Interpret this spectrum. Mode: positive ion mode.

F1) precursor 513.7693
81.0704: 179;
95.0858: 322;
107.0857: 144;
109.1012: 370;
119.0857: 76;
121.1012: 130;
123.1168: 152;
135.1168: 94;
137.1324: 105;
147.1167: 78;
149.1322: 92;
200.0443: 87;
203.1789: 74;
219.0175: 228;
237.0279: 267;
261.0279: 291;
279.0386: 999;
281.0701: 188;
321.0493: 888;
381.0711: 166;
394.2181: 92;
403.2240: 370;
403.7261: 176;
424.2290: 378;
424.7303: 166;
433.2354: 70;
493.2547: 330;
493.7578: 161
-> By mass alone: 149.1322 C11H17+, 147.1167 C11H15+, 137.1324 C10H17+, 135.1168 C10H15+, 123.1168 C9H15+, 121.1012 C9H13+, 119.0857 C9H11+, 109.1012 C8H13+, 107.0857 C8H11+, 95.0858 C7H11+, 81.0704 C6H9+.
